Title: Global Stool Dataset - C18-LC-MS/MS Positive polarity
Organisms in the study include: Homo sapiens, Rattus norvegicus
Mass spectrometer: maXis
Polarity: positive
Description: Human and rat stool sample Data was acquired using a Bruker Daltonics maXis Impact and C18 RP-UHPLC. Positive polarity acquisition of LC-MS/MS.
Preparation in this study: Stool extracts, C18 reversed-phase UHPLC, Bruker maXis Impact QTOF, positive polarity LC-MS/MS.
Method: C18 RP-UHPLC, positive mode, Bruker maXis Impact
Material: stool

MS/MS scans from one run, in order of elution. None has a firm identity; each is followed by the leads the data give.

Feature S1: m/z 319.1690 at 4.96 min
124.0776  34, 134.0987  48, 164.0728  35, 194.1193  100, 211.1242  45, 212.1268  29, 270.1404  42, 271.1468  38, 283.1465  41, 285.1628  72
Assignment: Neutral losses: 2 H2O to 283.1465. Formula: undetermined. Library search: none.

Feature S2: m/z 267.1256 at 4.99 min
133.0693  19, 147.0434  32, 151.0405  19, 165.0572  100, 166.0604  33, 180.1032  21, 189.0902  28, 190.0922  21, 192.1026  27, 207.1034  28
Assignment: Neutral losses: C2H4O2 to 207.1034. Formula: undetermined. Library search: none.

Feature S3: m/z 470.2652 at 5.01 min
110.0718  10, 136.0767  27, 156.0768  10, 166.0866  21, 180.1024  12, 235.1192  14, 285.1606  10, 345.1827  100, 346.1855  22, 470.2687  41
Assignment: Tentative formulas, best first: C26H36N3O5+ (score 0.14, explains 100%). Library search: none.

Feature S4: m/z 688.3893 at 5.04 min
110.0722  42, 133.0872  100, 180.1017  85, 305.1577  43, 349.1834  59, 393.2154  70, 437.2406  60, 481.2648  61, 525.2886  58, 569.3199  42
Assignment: Tentative formulas, best first: C34H58NO13+ (score 0.17, explains 96%). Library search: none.

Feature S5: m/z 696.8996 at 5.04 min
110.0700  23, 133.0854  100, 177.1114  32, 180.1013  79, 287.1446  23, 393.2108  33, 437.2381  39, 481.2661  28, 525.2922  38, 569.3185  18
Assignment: Formula: undetermined. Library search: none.

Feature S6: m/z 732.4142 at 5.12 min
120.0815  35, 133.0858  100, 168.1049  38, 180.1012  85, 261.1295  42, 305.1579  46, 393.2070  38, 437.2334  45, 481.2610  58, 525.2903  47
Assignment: Fragments with one fitting formula: 120.0815 C8H10N+. Possible markers: 120.0815 (phenylalanine immonium). Formula: undetermined. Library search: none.

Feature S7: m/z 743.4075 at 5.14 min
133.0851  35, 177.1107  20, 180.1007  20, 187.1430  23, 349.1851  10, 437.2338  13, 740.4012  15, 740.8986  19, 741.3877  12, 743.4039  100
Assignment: Formula: undetermined. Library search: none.

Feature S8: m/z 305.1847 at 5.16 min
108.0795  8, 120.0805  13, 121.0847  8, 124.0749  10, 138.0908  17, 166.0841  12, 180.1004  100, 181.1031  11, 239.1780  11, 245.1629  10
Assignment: Ion C17H25N2O3+, likely [M+H]+ of C17H24N2O3; structure open. A better scan would help confirm this. Confidence 0.70.
Annotated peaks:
- 108.0795 = C7H10N+
- 120.0805 = C8H10N+
- 121.0847 = C5H13O3+
- 124.0749 = C7H10NO+
- 138.0908 = C8H12NO+
- 180.1004 = C10H14NO2+
- 245.1629 = C15H21N2O+ (loss of C2H4O2)

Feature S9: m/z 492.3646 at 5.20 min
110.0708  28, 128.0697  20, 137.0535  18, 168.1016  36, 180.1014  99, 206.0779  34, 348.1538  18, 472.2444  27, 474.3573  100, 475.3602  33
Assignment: Ion formula probably C29H50NO5+. A better scan would help confirm this. Confidence 0.78.
Annotated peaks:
- 128.0697 = C6H10NO2+
- 168.1016 = C9H14NO2+
- 180.1014 = C10H14NO2+
- 474.3573 = C29H48NO4+ (loss of H2O)

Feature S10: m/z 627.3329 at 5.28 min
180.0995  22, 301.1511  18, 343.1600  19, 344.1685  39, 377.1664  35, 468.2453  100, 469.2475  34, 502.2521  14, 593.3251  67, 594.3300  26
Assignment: Ion C33H47N4O8+, likely [M+H]+ of C33H46N4O8; structure open. Class: Tetrapyrroles and derivatives. Confidence 0.73.
Annotated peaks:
- 301.1511 = C12H21N4O5+
- 343.1600 = C14H23N4O6+
- 344.1685 = C16H26NO7+
- 377.1664 = C14H25N4O8+
- 502.2521 = C26H36N3O7+

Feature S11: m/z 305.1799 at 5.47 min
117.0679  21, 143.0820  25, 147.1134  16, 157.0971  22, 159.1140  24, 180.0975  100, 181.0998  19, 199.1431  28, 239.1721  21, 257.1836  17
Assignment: Formula: undetermined. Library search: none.

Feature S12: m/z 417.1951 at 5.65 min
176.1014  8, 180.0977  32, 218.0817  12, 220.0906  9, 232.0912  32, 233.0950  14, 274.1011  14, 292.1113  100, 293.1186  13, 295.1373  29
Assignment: Tentative formulas, best first: C21H29N4O3S+ (score 0.09, explains 93%). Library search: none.

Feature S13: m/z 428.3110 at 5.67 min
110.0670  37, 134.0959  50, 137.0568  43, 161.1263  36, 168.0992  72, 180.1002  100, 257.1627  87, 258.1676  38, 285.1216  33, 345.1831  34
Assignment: Fragments with one fitting formula: 134.0959 C9H12N+. Formula: undetermined. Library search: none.

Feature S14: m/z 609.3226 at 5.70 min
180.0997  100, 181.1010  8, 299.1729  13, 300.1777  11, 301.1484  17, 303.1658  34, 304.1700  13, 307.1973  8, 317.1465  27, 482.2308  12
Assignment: Ion formula probably C33H45N4O7+. A better scan would help confirm this. Confidence 0.55.
Annotated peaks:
- 301.1484 = C12H21N4O5+
- 303.1658 = C12H23N4O5+
- 307.1973 = C12H27N4O5+
Candidates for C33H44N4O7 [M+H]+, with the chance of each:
- CCC1=C(C)C(Cc2[nH]c(Cc3[nH]c(CC4NC(=O)C(C)=C4CCO)c(C)c3CCC(=O)O)c(CCC(=O)O)c2C)NC1=O 0.10
- other 0.90

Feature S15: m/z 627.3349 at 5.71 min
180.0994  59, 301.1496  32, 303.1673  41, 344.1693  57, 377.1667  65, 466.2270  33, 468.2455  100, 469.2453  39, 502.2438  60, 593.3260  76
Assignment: Ion C33H47N4O8+, likely [M+H]+ of C33H46N4O8; structure open. Class: Tetrapyrroles and derivatives. Confidence 0.70.
Annotated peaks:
- 301.1496 = C12H21N4O5+
- 344.1693 = C16H26NO7+
- 502.2438 = C27H36NO8+

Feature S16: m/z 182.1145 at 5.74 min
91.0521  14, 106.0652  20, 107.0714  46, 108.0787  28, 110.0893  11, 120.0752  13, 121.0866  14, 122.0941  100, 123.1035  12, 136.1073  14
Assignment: Neutral losses: C2H4O2 to 122.0941, C3H9NO2 to 91.0521. Fragments with one fitting formula: 106.0652 C7H8N+. Formula: undetermined. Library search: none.

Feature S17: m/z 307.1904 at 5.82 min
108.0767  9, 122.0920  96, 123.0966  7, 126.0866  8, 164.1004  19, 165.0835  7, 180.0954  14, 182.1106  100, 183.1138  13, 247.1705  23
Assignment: Ion formula probably C18H27O4+. The call may need more than this one scan. Much of the strong signal is not assigned to this ion.

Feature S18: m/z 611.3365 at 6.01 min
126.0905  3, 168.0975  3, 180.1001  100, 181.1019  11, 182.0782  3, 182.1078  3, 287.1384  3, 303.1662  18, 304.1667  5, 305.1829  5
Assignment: Ion formula probably C33H47N4O7+. Class: Tetrapyrroles and derivatives. Confidence 0.88.
Annotated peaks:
- 303.1662 = C12H23N4O5+

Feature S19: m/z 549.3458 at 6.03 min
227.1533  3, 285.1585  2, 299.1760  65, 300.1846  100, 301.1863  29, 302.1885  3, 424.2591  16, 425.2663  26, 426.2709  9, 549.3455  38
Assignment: Ion C32H45N4O4+, likely [M+H]+ of C32H44N4O4; structure open. Class: Tetrapyrroles and derivatives. A better scan would help confirm this. Confidence 0.85.
Annotated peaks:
- 299.1760 = C18H23N2O2+
- 425.2663 = C27H37O4+
- 549.3455 = C32H45N4O4+ precursor

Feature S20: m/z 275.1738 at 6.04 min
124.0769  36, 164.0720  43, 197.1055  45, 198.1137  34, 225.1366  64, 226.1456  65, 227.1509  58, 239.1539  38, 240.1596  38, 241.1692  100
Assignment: Likely calcium adduct ion: CaC13H28N2Na+. Confidence 0.65.

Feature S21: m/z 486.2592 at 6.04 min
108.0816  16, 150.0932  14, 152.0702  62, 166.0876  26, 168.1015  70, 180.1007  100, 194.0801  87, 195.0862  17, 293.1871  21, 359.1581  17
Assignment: Ion formula probably C26H36N3O6+. A better scan would help confirm this. Confidence 0.73.
Annotated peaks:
- 108.0816 = C7H10N+
- 152.0702 = C8H10NO2+
- 168.1015 = C9H14NO2+
- 180.1007 = C10H14NO2+
- 194.0801 = C10H12NO3+
- 359.1581 = C19H23N2O5+

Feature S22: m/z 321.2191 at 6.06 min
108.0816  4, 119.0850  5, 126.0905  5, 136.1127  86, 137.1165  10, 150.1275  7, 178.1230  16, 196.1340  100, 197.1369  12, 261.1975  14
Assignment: Ion formula probably C18H29N2O3+. Confidence 0.66.
Annotated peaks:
- 108.0816 = C7H10N+
- 119.0850 = C9H11+
- 126.0905 = C7H12NO+
- 136.1127 = C9H14N+
- 150.1275 = C10H16N+
- 178.1230 = C11H16NO+
- 196.1340 = C11H18NO2+
- 261.1975 = C16H25N2O+ (loss of C2H4O2)

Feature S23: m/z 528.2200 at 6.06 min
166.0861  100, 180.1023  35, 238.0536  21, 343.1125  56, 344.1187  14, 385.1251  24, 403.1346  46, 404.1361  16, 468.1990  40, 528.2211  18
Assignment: Neutral losses: C2H4O2 to 468.1990. Tentative formulas, best first: C23H34N3O11+ (score 0.13, explains 89%). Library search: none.

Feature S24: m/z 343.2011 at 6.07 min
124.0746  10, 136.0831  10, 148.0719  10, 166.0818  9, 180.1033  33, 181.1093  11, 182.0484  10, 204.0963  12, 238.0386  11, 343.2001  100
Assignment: Ion formula probably C20H27N2O3+.

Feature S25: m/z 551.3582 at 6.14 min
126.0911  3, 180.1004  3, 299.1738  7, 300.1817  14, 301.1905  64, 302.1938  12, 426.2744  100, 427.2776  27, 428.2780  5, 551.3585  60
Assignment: Ion formula probably C32H47N4O4+. Confidence 0.50.
Annotated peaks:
- 299.1738 = C18H23N2O2+
- 301.1905 = C18H25N2O2+
- 426.2744 = C25H36N3O3+
- 551.3585 = C32H47N4O4+ precursor

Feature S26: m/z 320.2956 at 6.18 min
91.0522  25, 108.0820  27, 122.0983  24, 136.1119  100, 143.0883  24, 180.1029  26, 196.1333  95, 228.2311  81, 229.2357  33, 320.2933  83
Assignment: Ion formula probably C21H38NO+. Much of the strong signal is not assigned to this ion.

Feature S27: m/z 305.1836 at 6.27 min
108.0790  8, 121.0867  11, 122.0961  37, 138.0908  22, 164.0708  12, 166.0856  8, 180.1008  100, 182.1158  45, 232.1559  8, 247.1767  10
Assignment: Ion formula probably C17H25N2O3+. A better scan would help confirm this. Confidence 0.72.
Annotated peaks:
- 121.0867 = C5H13O3+
- 122.0961 = C8H12N+
- 138.0908 = C8H12NO+
- 164.0708 = C9H10NO2+
- 166.0856 = C9H12NO2+
- 180.1008 = C10H14NO2+
- 182.1158 = C10H16NO2+

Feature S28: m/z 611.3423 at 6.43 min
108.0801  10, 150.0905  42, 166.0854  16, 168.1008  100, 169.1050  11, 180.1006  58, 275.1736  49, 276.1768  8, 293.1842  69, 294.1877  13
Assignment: Ion formula probably C33H47N4O7+. Class: Tetrapyrroles and derivatives. A better scan would help confirm this. Confidence 0.83.
Annotated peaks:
- 108.0801 = C7H10N+
- 150.0905 = C9H12NO+
- 166.0854 = C9H12NO2+
- 168.1008 = C9H14NO2+
- 180.1006 = C10H14NO2+
- 275.1736 = C16H23N2O2+
- 293.1842 = C16H25N2O3+

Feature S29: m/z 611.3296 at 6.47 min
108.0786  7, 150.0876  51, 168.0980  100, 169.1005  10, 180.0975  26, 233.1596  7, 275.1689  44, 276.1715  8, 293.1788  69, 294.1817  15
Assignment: Ion formula probably C33H45N4O7+. What was isolated is the M+2 isotope of that ion. Confidence 0.76.

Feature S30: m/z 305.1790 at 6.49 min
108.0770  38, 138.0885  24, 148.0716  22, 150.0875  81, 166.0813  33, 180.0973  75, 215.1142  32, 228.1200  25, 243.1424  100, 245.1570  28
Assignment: Neutral losses: C2H4O2 to 245.1570. Formula: undetermined. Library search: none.

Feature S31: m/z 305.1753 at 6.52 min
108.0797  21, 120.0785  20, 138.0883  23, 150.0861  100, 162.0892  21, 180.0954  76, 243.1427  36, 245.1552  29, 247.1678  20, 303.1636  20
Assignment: Ion formula probably C18H25O4+. The call may need more than this one scan. Much of the strong signal is not assigned to this ion.

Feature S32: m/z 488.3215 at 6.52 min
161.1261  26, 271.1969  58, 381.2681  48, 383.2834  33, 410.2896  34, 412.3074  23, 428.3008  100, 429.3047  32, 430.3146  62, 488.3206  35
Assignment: Neutral losses: C2H4O2 to 428.3008. Formula: undetermined. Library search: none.

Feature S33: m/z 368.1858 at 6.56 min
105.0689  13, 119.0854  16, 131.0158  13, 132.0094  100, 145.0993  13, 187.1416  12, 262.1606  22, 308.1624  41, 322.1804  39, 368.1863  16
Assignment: Ion C19H30NO4S+, likely [M+H]+ of C19H29NO4S; structure open.

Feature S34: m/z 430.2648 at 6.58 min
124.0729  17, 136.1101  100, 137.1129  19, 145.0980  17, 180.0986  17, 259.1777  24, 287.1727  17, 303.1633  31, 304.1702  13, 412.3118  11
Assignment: Formula: undetermined. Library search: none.
